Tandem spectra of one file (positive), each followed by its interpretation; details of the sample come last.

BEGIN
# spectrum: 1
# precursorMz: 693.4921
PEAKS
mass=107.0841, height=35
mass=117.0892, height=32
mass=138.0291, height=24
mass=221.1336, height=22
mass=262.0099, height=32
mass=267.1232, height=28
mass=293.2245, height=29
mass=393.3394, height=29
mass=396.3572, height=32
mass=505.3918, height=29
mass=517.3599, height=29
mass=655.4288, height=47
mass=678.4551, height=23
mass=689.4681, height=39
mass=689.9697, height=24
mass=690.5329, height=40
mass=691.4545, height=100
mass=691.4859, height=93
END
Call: Fragments with one fitting formula: 138.0291 C5H4N3O2+. Elutes at 512 s.

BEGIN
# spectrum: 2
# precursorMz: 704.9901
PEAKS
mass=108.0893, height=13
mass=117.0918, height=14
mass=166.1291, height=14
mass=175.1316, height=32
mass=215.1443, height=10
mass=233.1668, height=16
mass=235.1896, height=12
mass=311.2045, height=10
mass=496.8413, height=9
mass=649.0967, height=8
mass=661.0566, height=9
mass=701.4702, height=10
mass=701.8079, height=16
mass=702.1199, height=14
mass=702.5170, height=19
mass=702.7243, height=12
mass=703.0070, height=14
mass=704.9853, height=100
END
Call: No annotation. Elutes at 571 s.

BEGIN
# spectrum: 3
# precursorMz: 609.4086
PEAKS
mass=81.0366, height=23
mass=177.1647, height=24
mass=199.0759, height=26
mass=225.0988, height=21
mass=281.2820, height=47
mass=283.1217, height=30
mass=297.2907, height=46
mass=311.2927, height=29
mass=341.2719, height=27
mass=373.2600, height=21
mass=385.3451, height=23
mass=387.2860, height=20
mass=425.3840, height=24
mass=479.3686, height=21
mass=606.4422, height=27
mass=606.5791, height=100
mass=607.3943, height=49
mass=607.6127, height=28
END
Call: No confident match or formula. Elutes at 543 s.

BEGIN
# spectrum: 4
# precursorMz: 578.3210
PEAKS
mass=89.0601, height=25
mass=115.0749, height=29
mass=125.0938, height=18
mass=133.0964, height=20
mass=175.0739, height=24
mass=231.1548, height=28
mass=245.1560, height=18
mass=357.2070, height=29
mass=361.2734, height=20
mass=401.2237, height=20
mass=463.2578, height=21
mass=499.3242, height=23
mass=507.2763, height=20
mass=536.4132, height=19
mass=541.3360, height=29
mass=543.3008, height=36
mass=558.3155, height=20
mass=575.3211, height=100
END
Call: Mass differences fit HF to 558.3155. Fragments with one fitting formula: 133.0964 C5H13N2O2+, 89.0601 C4H9O2+. Possible markers: 89.0601 (polyethylene glycol unit). Elutes at 273 s.

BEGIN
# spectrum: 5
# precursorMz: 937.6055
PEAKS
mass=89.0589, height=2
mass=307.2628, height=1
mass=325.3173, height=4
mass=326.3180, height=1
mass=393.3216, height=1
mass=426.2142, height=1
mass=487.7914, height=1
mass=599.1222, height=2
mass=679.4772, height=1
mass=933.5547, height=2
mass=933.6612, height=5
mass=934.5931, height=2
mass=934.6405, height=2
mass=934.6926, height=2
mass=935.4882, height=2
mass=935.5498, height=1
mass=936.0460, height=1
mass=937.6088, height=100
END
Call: Fragments with one fitting formula: 89.0589 C4H9O2+. Possible markers: 89.0589 (polyethylene glycol unit). Elutes at 354 s.

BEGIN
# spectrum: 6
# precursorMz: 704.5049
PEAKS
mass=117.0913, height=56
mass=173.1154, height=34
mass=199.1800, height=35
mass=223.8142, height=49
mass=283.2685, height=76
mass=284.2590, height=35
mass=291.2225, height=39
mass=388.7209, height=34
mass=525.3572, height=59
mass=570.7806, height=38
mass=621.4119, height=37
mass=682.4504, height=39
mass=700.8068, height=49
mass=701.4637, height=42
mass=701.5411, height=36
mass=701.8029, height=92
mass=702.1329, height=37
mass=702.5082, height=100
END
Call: Fragments with one fitting formula: 117.0913 C6H13O2+. Elutes at 572 s.

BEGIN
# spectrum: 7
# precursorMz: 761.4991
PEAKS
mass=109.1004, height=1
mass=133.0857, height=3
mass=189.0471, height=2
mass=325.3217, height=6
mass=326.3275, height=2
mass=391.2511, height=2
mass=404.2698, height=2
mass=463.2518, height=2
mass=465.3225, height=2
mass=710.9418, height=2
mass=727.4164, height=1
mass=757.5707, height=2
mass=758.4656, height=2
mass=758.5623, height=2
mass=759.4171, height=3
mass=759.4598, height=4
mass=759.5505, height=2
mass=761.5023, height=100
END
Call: Fragments with one fitting formula: 133.0857 C6H13O3+, 109.1004 C8H13+. Possible markers: 133.0857 (polyethylene glycol unit). Elutes at 357 s.
